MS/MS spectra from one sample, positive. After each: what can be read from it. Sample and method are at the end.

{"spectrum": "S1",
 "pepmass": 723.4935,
 "data": [[95.0837, 30], [109.1019, 55, "C8H13+"], [133.1000, 31], [135.1169, 34], [137.1322, 31], [148.9969, 1000, "C2H7NaO4P+"], [183.0391, 57], [245.2248, 42], [263.2381, 62], [337.2731, 75, "C21H37O3+"], [443.2514, 34], [461.2694, 30], [467.2586, 67], [572.4714, 38], [573.4919, 53], [575.5035, 245, "C37H67O4+"], [576.5063, 125], [577.5037, 32], [594.4535, 89], [595.4705, 163], [596.4728, 38], [597.4847, 479], [598.4882, 229], [599.5022, 330, "C37H68NaO4+"], [600.5096, 128], [601.5154, 71, "C37H70NaO4+"], [622.4831, 56], [720.4763, 73], [721.4782, 150], [723.4938, 653, "C39H73NaO8P+ precursor"]]}
Assignment: Tentatively CCCCCC=CCC=CCCCCCCCC(=O)OCC(COP(=O)(O)OCC)OC(=O)CCCCCCCCCCCCCCC or a related isomer (C39H73O8P, [M+Na]+). Likely class: Glycerophospholipids. This ion alone may not settle the call. Eluted at 620 s.

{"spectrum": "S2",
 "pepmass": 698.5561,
 "data": [[250.2539, 62, "C17H32N+"], [256.2641, 47, "C16H34NO+"], [262.2527, 1000, "C18H32N+"], [263.2554, 203], [280.2633, 148, "C18H34NO+"], [500.4864, 44], [501.4874, 32], [518.4927, 171, "C34H64NO2+"], [519.4957, 63], [575.5033, 220, "C37H67O4+"], [576.5081, 68], [599.5033, 31], [680.5485, 97, "C40H74NO7+"], [681.5493, 39]]}
Assignment: A weak lead: HexCer 34:2;O2, C40H75NO8, [M+H]+. Eluted at 609 s.

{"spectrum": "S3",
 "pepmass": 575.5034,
 "data": [[81.0676, 76], [83.0851, 39, "C6H11+"], [95.0860, 115, "C7H11+"], [109.1018, 158, "C8H13+"], [123.1166, 164, "C9H15+"], [133.0995, 39, "C10H13+"], [149.1343, 80], [163.1476, 39, "C12H19+"], [239.2364, 102, "C16H31O+"], [245.2325, 47], [263.2359, 211, "C18H31O+"], [296.2631, 40], [572.4719, 63], [573.4565, 39], [573.5003, 54], [575.5037, 1000]]}
Assignment: Best ion formula, uncertain: C37H67O4+. Eluted at 634 s.

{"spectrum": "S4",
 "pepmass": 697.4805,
 "data": [[81.0703, 34], [95.0860, 49, "C7H11+"], [109.1010, 52, "C8H13+"], [121.1017, 56, "C9H13+"], [123.1177, 38], [133.1029, 38], [135.1154, 65, "C10H15+"], [137.1301, 37], [148.9978, 88], [149.1306, 62], [155.0065, 38], [183.0405, 101, "C5H12O5P+"], [190.9024, 45], [237.2217, 100, "C16H29O+"], [261.2224, 101, "C18H29O+"], [311.2575, 130, "C19H35O3+"], [313.2742, 70, "C19H37O3+"], [317.2454, 40], [335.2561, 90, "C21H35O3+"], [337.2753, 42], [546.4571, 55], [568.4482, 56], [569.4455, 32], [571.4714, 1000, "C37H63O4+"], [572.4767, 478], [573.4885, 154, "C37H65O4+"], [574.4921, 49], [575.5048, 402, "C37H67O4+"], [576.5044, 71], [597.4860, 39], [599.5058, 67, "C39H67O4+"], [600.5051, 33], [601.5234, 33], [694.4465, 81], [695.4597, 44]]}
Assignment: Tentatively CCC=CCC=CCC=CCCCCCCCC(=O)OC(COC(=O)CCCCCCCC=CCCCCCC)COP(=O)(O)OCC or a related isomer (C39H69O8P, [M+H]+). Likely class: Glycerophospholipids. Eluted at 629 s.
Structure candidates for C39H69O8P [M+H]+, most likely first: CCC=CCC=CCC=CCCCCCCCC(=O)OC(COC(=O)CCCCCCCC=CCCCCCC)COP(=O)(O)OCC (0.17); CCC=CCC=CCC=CCCCCCCCCCC(=O)OC(COC(=O)CCCCCCCC=CCCCC)COP(=O)(O)OCC (0.06); CCC=CCC=CCC=CCCCCCCCC(=O)OCC(COP(=O)(O)OCC)OC(=O)CCCCCCCC=CCCCCCC (in silico) (0.04); none of these (0.73)

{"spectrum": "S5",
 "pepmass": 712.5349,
 "data": [[231.2126, 114], [243.2093, 63, "C18H27+"], [248.2366, 69, "C17H30N+"], [260.2378, 1000, "C18H30N+"], [261.2361, 118], [278.2465, 208, "C18H32NO+"], [514.4614, 123, "C34H60NO2+"], [516.4704, 51], [532.4722, 281, "C34H62NO3+"], [554.4844, 90], [575.5091, 170], [694.5242, 96, "C40H72NO8+"]]}
Assignment: A weak lead: HexCer 34:3;O3, C40H73NO9, [M+H]+. Eluted at 573 s.

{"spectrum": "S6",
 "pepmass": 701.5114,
 "data": [[95.0856, 76, "C7H11+"], [123.1162, 32], [127.0167, 35], [131.0503, 61], [137.1331, 33], [183.0418, 142, "C5H12O5P+"], [239.2316, 53], [263.2368, 97, "C18H31O+"], [313.2758, 101], [337.2745, 71, "C21H37O3+"], [573.4894, 59, "C37H65O4+"], [575.5048, 1000, "C37H67O4+"], [576.5057, 346], [577.5101, 81]]}
Assignment: Tentatively 1-palmitoyl-2-linoleoyl-glycero-3-phosphoethanol, CCCCCC=CCC=CCCCCCCCC(=O)OC(COC(=O)CCCCCCCCCCCCCCC)COP(=O)(O)OCC or a related isomer (C39H73O8P, [M+H]+). Likely class: Glycerophospholipids. Eluted at 586 s.
Structure candidates for C39H73O8P [M+H]+, most likely first: 1-palmitoyl-2-linoleoyl-glycero-3-phosphoethanol, CCCCCC=CCC=CCCCCCCCC(=O)OC(COC(=O)CCCCCCCCCCCCCCC)COP(=O)(O)OCC (0.55); CCCCCC=CCC=CCCCCCCCC(=O)OCC(COP(=O)(O)OCC)OC(=O)CCCCCCCCCCCCCCC (0.13); CCCCCC=CCC=CCCCCCCCC(=O)OC(COC(=O)C(C)CCCCCCCCCCCCC)COP(=O)(O)OCC (0.03); none of these (0.29)

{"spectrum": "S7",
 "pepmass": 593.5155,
 "data": [[95.0858, 69, "C7H11+"], [109.1012, 77, "C8H13+"], [123.1170, 51, "C9H15+"], [137.1321, 42, "C10H17+"], [239.2354, 57, "C16H31O+"], [245.2267, 86, "C18H29+"], [257.2472, 50, "C16H33O2+"], [263.2374, 137, "C18H31O+"], [313.2739, 1000, "C19H37O3+"], [314.2773, 221], [337.2739, 800, "C21H37O3+"], [338.2780, 158], [575.5040, 233, "C37H67O4+"], [576.5078, 92]]}
Assignment: Best ion formula, uncertain: C37H69O5+. Eluted at 635 s.

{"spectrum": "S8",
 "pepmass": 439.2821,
 "data": [[98.9839, 222, "H4O4P+"], [127.0165, 175], [155.0095, 478, "C3H8O5P+"], [183.0417, 402, "C5H12O5P+"], [201.0516, 45, "C5H14O6P+"], [239.2361, 63, "C16H31O+"], [257.2508, 38], [313.2277, 55], [313.2726, 1000, "C19H37O3+"], [314.2753, 357]]}
Assignment: Tentatively CCCCCCCCCCCCCCCC(=O)OCC(O)COP(=O)(O)OCC or a related isomer (C21H43O7P, [M+H]+). Likely class: Glycerophospholipids. Eluted at 471 s.
Structure candidates for C21H43O7P [M+H]+, most likely first: CCCCCCCCCCCCCCCC(=O)OCC(O)COP(=O)(O)OCC (0.69); CCCCCCCCCCCCCCCC(=O)OCC(O)COP(=O)(OC)OC (0.07); none of these (0.24)

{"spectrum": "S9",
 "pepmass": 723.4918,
 "data": [[95.0847, 77, "C7H11+"], [97.1034, 39], [119.0863, 46, "C9H11+"], [121.1003, 73, "C9H13+"], [135.1152, 68, "C10H15+"], [148.9974, 1000], [149.1313, 73, "C11H17+"], [183.0416, 95, "C5H12O5P+"], [187.1494, 46], [261.2188, 43, "C18H29O+"], [262.2192, 40], [263.2378, 85, "C18H31O+"], [335.2553, 63, "C21H35O3+"], [337.2777, 119], [443.2542, 70, "C23H40O6P+"], [467.2520, 84, "C25H40O6P+"], [551.4949, 64], [575.5045, 304, "C37H67O4+"], [576.5070, 109], [577.5172, 101, "C37H69O4+"], [595.4725, 376, "C39H63O4+"], [596.4770, 145], [597.4858, 489], [598.4900, 202], [599.5009, 562, "C39H67O4+"], [600.5127, 166, "C39H68O4+•"], [601.5187, 122, "C39H69O4+"], [721.4734, 68], [723.4943, 583, "C41H72O8P+ precursor"]]}
Assignment: Ion C41H72O8P+, likely [M+H]+ of C41H71O8P; structure open. This scan alone may not settle the call. Eluted at 591 s.
Structure candidates for C41H71O8P [M+H]+, most likely first: CCC=CCC=CCC=CCCCCCCCC(=O)OC(COC(=O)CCCCCCCC=CCC=CCCCCC)COP(=O)(O)OCC (0.30); none of these (0.70)

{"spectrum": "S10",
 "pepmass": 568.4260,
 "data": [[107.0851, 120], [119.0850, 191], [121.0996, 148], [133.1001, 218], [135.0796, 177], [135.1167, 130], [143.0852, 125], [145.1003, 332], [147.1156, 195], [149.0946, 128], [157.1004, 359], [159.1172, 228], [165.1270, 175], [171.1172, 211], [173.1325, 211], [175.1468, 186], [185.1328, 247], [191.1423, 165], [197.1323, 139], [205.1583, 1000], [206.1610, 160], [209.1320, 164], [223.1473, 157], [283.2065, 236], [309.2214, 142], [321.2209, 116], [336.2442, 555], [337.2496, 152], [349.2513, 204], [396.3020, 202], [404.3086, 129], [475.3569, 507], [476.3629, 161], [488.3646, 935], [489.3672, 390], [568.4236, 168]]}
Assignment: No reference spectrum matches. Formula: undetermined. Fragments with one fitting formula: 173.1325 C13H17+, 171.1172 C13H15+, 159.1172 C12H15+, 157.1004 C12H13+, 145.1003 C11H13+, 143.0852 C11H11+, 135.1167 C10H15+, 119.0850 C9H11+, 107.0851 C8H11+. Eluted at 631 s.

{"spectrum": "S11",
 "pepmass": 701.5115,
 "data": [[95.0875, 33], [109.1010, 37], [137.1316, 35], [183.0403, 90, "C5H12O5P+"], [201.0522, 30], [239.2375, 68, "C16H31O+"], [250.2523, 53], [262.2537, 464], [263.2501, 73], [280.2609, 93], [313.2739, 85, "C19H37O3+"], [338.2730, 32], [518.4938, 83], [519.4869, 43], [573.4886, 62, "C37H65O4+"], [575.5037, 1000, "C37H67O4+"], [576.5068, 424], [577.5129, 88], [600.5088, 43], [680.5415, 33], [681.5457, 39]]}
Assignment: Tentatively 1-palmitoyl-2-linoleoyl-glycero-3-phosphoethanol, CCCCCC=CCC=CCCCCCCCC(=O)OC(COC(=O)CCCCCCCCCCCCCCC)COP(=O)(O)OCC or a related isomer (C39H73O8P, [M+H]+). Likely class: Glycerophospholipids. Eluted at 610 s.
Structure candidates for C39H73O8P [M+H]+, most likely first: 1-palmitoyl-2-linoleoyl-glycero-3-phosphoethanol, CCCCCC=CCC=CCCCCCCCC(=O)OC(COC(=O)CCCCCCCCCCCCCCC)COP(=O)(O)OCC (0.56); CCCCCC=CCC=CCCCCCCCC(=O)OCC(COP(=O)(O)OCC)OC(=O)CCCCCCCCCCCCCCC (0.13); CCCCCCCC=CCCCCCCCC(=O)OCC(COP(=O)(O)OCC)OC(=O)CCCCCCCC=CCCCCCCC (0.04); CCCCC=CCCCCCCCC(=O)OCC(COP(=O)(O)OCC)OC(=O)CCCCCCCCCC=CCCCCCCCC (0.04); CCCC=CCCCCCCCC(=O)OCC(COP(=O)(O)OCC)OC(=O)CCCCCCCCCC=CCCCCCCCCC (0.03); none of these (0.20)

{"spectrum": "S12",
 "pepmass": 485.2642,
 "data": [[81.0712, 46], [95.0851, 95, "C7H11+"], [109.1002, 46, "C8H13+"], [123.1161, 69, "C9H15+"], [133.1015, 30], [137.1340, 33], [147.1172, 35], [148.9968, 1000, "C2H7NaO4P+"], [175.1484, 30], [223.0333, 79, "C5H13NaO6P+"], [337.2735, 792, "C21H37O3+"], [338.2776, 215], [339.2833, 56], [359.2574, 48], [377.2661, 52], [485.2636, 550, "C23H43NaO7P+ precursor"]]}
Assignment: Tentatively CCCCCC=CCC=CCCCCCCCC(=O)OCC(O)COP(=O)(O)OCC or a related isomer (C23H43O7P, [M+Na]+). Likely class: Glycerophospholipids. Eluted at 444 s.
Structure candidates for C23H43O7P [M+Na]+, most likely first: CCCCCC=CCC=CCCCCCCCC(=O)OCC(O)COP(=O)(O)OCC (0.35); CCCCCC=CCC=CCCCCCCCC(=O)OCC(O)COP(=O)(OC)OC (in silico) (0.07); none of these (0.58)

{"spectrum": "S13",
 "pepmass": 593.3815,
 "data": [[107.0883, 44], [109.1011, 251, "C8H13+"], [119.0870, 71], [155.0101, 54, "C3H8O5P+"], [155.1064, 182, "C9H15O2+"], [173.1225, 45], [184.8902, 44], [229.1485, 64], [239.2384, 69], [240.2455, 45], [313.2722, 117, "C19H37O3+"], [467.3721, 1000, "C28H51O5+"], [468.3761, 464], [469.3831, 59]]}
Assignment: Ion C30H58O9P+, likely [M+H]+ of C30H57O9P; structure open. Eluted at 553 s.
Structure candidates for C30H57O9P [M+H]+, most likely first: CCCCCCCCCCCCCCCC(=O)OCC(COP(=O)(O)OCC)OC(=O)CCCCCCCC=O (in silico) (0.20); none of these (0.80)

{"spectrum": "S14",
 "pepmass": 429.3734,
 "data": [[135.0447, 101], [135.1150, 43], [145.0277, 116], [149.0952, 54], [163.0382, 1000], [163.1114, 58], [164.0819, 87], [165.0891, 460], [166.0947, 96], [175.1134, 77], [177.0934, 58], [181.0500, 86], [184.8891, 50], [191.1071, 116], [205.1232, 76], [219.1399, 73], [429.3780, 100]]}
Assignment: Composition C29H49O2+; not identified further. This scan alone may not settle the call. Much of the strong signal is not assigned to this ion. Eluted at 606 s.

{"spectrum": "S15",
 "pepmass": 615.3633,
 "data": [[109.1033, 48], [148.9955, 285], [359.1232, 93, "C14H25NaO7P+"], [360.1255, 45], [443.2581, 47], [467.3716, 150], [489.3551, 1000, "C28H50NaO5+"], [490.3611, 334], [491.3639, 74], [507.3639, 143], [508.3715, 55], [615.3649, 788, "C30H57NaO9P+ precursor"]]}
Assignment: Ion C30H57NaO9P+, likely [M+Na]+ of C30H57O9P; structure open. Eluted at 555 s.
Structure candidates for C30H57O9P [M+Na]+, most likely first: CCCCCCCCCCCCCCCC(=O)OCC(COP(=O)(O)OCC)OC(=O)CCCCCCCC=O (in silico) (0.20); none of these (0.80)

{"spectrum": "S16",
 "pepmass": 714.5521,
 "data": [[233.2263, 43, "C17H29+"], [245.2256, 44, "C18H29+"], [250.2520, 110, "C17H32N+"], [262.2526, 1000, "C18H32N+"], [263.2554, 207], [272.2581, 51, "C16H34NO2+"], [280.2626, 128, "C18H34NO+"], [504.4776, 74, "C33H62NO2+"], [516.4777, 251, "C34H62NO2+"], [517.4807, 93], [518.4911, 60, "C34H64NO2+"], [534.4879, 215, "C34H64NO3+"], [535.4921, 78], [696.5415, 85, "C40H74NO8+"], [697.5434, 41]]}
Assignment: A weak lead: HexCer 34:2;O3, C40H75NO9, [M+H]+. Eluted at 594 s.

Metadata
Source given for the study: food metagenome
Mass spectrometer: maXis
Run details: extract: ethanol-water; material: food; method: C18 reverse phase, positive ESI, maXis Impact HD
Title: GFOP - Food - Plate1-26;28
